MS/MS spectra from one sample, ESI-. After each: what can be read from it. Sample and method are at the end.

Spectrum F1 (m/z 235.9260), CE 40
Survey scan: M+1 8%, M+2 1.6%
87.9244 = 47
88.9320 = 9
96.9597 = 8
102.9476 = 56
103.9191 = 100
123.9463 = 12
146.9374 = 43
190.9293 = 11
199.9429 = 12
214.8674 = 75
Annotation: Likely inorganic or metal-containing ion. Retention time: 2.5 min.

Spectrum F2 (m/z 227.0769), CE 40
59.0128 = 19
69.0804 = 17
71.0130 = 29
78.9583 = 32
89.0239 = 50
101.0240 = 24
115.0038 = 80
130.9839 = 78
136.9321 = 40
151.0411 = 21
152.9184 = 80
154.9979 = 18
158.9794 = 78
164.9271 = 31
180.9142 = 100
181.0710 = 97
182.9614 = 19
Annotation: The ion is C7H15O8-. Some main peaks are unassigned, so the spectrum may be mixed. The spectrum may be mixed. Retention time: 2.5 min.

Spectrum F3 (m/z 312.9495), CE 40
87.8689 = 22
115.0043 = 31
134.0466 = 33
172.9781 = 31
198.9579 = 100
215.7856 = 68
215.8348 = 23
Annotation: Likely inorganic or metal-containing ion. The spectrum may be mixed. Retention time: 2.5 min.

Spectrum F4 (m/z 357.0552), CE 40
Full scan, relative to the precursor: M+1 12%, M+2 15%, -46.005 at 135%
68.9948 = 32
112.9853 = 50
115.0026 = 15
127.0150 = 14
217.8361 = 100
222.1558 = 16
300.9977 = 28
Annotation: Likely inorganic or metal-containing ion. Retention time: 2.5 min.

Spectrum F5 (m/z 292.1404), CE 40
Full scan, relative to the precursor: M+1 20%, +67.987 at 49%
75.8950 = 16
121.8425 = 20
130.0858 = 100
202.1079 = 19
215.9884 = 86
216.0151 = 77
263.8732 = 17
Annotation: Best ion formula, uncertain: C12H22NO7-. Some main peaks are unassigned, so the spectrum may be mixed. Retention time: 2.5 min.

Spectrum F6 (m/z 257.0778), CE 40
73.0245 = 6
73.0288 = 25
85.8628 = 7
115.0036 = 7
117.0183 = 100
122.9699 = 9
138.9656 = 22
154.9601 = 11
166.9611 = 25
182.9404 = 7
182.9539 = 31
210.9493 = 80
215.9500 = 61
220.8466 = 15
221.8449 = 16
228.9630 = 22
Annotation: Likely inorganic or metal-containing ion. This scan alone may not settle the call. The spectrum may be mixed. Retention time: 2.5 min.

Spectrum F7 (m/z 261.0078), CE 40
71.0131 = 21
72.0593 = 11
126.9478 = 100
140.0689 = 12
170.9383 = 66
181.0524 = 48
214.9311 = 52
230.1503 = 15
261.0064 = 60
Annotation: Likely inorganic or metal-containing ion. The spectrum may be mixed. Retention time: 2.5 min.

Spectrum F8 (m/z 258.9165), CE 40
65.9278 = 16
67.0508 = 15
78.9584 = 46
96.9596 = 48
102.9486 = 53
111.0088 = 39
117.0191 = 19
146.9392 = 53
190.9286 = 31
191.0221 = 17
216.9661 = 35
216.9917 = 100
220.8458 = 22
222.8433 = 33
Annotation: Likely inorganic or metal-containing ion. The spectrum may be mixed. Retention time: 2.5 min.

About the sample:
Source: Triticum aestivum
Acquired on: Thermo Q Exactive HF-X Orbitrap
Preparation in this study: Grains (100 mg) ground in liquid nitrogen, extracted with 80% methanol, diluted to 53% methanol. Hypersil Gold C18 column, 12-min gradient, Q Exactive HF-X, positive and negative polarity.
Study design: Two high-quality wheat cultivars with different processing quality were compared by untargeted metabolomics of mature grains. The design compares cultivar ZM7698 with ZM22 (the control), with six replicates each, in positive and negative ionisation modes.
Extract: 80% methanol
Method: negative polarity, C18
Strain: Zhoumai 22
Material: grain
Study: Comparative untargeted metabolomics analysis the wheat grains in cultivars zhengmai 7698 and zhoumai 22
